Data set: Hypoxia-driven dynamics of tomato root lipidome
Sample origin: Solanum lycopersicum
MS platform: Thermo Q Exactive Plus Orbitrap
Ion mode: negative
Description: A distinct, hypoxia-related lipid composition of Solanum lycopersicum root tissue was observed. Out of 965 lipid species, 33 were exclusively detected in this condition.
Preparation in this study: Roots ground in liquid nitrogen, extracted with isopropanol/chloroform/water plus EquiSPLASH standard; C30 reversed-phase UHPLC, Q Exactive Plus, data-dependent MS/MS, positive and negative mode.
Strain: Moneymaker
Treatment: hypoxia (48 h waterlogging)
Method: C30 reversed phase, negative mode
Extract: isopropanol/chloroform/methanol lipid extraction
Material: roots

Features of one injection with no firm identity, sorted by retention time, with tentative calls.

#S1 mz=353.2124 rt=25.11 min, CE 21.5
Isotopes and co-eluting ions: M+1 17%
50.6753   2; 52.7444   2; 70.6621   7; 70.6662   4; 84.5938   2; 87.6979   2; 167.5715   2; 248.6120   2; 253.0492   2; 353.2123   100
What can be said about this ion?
Best ion formula, uncertain: C23H29O3-. This scan alone may not settle the call.

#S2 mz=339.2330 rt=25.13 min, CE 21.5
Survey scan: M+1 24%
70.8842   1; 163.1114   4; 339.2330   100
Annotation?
The ion is C23H31O2-. This scan alone may not settle the call.

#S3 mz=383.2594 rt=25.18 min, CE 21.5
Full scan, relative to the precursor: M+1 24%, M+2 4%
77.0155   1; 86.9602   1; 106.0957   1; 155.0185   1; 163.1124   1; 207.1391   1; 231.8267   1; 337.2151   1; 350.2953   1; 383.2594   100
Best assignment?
Best ion formula, uncertain: C25H35O3-.

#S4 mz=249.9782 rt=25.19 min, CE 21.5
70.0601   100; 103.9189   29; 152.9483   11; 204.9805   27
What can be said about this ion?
Reads as inorganic or metal-containing ion. This scan alone may not settle the call. (p = 0.78) The spectrum may be mixed.

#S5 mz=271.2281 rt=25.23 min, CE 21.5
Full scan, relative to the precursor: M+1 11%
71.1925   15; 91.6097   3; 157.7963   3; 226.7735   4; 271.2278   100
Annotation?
Best ion formula, uncertain: C16H31O3-. This scan alone may not settle the call.

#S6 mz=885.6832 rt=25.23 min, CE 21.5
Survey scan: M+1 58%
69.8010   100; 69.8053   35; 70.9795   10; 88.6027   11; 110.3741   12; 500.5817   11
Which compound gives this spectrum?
Best ion formula, uncertain: C54H93O9-. This scan alone may not settle the call. Some main peaks are unassigned, so the spectrum may be mixed.

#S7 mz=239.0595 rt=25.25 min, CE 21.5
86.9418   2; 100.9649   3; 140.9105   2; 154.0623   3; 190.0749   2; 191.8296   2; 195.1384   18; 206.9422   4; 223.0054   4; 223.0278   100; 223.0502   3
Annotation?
Ranked ion formulas (unconfirmed): C11H12ClN2O2-, score 0.61; C8H15O6S-, score 0.16. The first would be C11H13ClN2O2 as [M-H]-. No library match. The spectrum may be mixed.

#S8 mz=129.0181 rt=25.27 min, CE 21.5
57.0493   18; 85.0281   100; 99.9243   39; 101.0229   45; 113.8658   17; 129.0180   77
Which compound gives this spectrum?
Reads as inorganic or metal-containing ion. This scan alone may not settle the call. (p = 0.78) The spectrum may be mixed.

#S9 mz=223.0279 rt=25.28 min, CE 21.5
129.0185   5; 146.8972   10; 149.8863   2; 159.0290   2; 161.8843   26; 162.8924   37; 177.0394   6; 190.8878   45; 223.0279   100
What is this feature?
Reads as inorganic or metal-containing ion. (p = 0.80) The spectrum may be mixed.

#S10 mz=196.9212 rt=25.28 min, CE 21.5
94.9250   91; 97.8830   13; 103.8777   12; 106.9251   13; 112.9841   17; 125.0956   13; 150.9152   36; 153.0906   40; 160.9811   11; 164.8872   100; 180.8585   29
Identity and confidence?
Reads as inorganic or metal-containing ion. (p = 0.80) The spectrum may be mixed.

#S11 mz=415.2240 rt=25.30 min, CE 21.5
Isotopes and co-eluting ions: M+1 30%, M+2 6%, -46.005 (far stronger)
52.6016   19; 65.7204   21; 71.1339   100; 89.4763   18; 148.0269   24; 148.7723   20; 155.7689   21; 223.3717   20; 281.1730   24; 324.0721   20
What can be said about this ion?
Best ion formula, uncertain: C23H31N2O5-. Some main peaks are unassigned, so the spectrum may be mixed.

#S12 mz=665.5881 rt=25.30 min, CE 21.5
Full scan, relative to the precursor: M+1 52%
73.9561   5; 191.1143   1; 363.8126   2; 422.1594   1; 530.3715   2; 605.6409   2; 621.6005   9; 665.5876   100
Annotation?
Reads as inorganic or metal-containing ion. (p = 0.65)

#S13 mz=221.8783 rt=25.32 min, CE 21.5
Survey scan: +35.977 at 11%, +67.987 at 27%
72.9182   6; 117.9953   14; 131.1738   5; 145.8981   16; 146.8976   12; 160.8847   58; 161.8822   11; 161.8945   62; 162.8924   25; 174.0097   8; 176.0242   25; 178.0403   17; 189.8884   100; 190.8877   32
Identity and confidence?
Reads as inorganic or metal-containing ion. (p = 0.80)

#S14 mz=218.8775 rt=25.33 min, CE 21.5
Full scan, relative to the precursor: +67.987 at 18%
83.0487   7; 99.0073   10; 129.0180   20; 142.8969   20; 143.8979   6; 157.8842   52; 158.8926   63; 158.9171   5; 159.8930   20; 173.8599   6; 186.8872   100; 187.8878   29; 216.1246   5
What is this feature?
Reads as inorganic or metal-containing ion. (p = 0.80)

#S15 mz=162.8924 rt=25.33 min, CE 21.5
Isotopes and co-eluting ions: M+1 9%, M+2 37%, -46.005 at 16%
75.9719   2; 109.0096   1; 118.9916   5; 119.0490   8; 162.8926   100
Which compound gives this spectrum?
Reads as inorganic or metal-containing ion. This scan alone may not settle the call. (p = 0.78)

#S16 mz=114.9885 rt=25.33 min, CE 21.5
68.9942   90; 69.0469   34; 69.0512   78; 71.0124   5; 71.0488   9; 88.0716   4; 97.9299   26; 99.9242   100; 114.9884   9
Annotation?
Reads as inorganic or metal-containing ion. This scan alone may not settle the call. (p = 0.78) The spectrum may be mixed.

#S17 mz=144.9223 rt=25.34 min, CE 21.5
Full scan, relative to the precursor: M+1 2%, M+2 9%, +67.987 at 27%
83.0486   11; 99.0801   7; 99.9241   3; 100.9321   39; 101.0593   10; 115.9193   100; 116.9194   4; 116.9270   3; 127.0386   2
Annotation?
Reads as inorganic or metal-containing ion. (p = 0.80)

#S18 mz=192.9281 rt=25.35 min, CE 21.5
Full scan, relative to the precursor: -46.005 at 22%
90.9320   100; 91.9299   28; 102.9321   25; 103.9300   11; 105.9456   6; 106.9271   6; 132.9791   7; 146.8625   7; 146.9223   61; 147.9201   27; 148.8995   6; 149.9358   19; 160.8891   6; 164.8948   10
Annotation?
Reads as inorganic or metal-containing ion. (p = 0.80)

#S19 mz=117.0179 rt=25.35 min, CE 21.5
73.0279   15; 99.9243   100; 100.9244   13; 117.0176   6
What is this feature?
Reads as inorganic or metal-containing ion. (p = 0.80) The spectrum may be mixed.

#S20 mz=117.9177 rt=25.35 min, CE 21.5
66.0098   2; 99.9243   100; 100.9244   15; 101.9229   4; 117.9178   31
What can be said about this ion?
Reads as inorganic or metal-containing ion. This scan alone may not settle the call. (p = 0.78) The spectrum may be mixed.

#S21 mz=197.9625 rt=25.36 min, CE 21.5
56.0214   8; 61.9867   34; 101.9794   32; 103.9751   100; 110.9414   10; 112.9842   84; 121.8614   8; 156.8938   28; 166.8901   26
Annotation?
Reads as inorganic or metal-containing ion. (p = 0.80)

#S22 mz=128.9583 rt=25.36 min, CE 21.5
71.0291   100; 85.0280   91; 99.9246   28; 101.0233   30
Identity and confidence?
Reads as inorganic or metal-containing ion. This scan alone may not settle the call. (p = 0.78) The spectrum may be mixed.

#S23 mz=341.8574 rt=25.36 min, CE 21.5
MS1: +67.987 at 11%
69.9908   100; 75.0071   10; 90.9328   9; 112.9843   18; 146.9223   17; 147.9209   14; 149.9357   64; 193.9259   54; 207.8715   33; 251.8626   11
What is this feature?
Reads as inorganic or metal-containing ion. (p = 0.80)

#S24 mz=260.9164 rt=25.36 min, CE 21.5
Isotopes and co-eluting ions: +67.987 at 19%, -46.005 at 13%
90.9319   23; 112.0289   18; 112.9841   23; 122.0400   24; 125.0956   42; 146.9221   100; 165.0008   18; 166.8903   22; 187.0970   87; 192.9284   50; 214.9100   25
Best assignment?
Reads as inorganic or metal-containing ion. (p = 0.80)

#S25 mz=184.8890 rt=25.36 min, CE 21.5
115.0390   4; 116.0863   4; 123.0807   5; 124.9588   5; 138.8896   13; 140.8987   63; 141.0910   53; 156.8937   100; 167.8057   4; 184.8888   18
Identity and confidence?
Precursor loses CO to 156.8937, CO2 to 140.8987. Formula: undetermined. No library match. The spectrum may be mixed.

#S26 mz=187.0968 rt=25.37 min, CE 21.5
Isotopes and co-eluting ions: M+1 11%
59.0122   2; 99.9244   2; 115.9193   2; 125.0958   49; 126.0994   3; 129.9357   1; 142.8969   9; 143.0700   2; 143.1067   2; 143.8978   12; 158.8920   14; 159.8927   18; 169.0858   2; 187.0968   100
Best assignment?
Reads as inorganic or metal-containing ion. This scan alone may not settle the call. (p = 0.78)

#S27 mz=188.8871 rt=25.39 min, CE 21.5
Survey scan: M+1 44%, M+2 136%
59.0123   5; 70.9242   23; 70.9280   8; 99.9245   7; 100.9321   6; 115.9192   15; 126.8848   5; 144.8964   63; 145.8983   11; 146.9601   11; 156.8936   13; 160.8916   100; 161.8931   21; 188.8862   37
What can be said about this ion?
Reads as inorganic or metal-containing ion. (p = 0.80)

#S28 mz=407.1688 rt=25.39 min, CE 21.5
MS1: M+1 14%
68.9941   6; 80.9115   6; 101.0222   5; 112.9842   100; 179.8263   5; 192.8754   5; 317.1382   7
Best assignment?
The ion is C19H26F3O6-. This ion alone may not settle the call.

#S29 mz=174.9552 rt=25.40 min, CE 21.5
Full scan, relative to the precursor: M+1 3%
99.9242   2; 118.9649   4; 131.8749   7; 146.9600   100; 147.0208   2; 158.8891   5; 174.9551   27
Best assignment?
Reads as inorganic or metal-containing ion. (p = 0.80)
